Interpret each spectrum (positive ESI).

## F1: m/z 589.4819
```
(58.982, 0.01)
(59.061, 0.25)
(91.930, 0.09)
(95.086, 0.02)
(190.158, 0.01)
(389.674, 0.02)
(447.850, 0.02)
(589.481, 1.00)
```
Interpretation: Composition C35H66NaO5+; not identified further. Another ion of the same compound would help confirm this. tR 13.4 min.

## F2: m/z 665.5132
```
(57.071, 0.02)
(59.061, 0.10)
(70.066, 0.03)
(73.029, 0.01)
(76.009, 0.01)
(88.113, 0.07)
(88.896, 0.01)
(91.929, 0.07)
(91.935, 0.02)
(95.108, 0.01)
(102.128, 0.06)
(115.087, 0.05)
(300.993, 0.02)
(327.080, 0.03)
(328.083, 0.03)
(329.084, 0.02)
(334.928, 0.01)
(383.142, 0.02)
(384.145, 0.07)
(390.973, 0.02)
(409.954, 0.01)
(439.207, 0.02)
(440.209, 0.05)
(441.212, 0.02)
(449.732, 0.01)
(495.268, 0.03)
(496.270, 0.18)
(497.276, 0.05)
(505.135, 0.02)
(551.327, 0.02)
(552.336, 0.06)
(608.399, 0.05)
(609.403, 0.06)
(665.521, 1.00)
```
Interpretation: Fragments with one fitting formula: 115.087 C5H11N2O+, 102.128 C6H16N+, 88.113 C5H14N+, 73.029 C3H5O2+, 70.066 C4H8N+, 59.061 C2H7N2+, 57.071 C4H9+. No formula scored well. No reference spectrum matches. tR 13.4 min.

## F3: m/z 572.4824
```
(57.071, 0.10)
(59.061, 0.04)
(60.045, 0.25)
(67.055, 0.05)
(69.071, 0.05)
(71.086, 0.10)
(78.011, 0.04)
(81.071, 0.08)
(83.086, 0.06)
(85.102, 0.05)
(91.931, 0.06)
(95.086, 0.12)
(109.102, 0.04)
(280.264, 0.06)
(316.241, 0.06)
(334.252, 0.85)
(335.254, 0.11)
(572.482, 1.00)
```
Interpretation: Fragments with one fitting formula: 95.086 C7H11+, 85.102 C6H13+, 83.086 C6H11+, 81.071 C6H9+, 71.086 C5H11+, 69.071 C5H9+, 67.055 C5H7+, 60.045 C2H6NO+, 57.071 C4H9+. No formula scored well. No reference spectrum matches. tR 13.4 min.

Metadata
Sample origin: Homo sapiens
Mass spectrometer: Q-Exactive
Preparation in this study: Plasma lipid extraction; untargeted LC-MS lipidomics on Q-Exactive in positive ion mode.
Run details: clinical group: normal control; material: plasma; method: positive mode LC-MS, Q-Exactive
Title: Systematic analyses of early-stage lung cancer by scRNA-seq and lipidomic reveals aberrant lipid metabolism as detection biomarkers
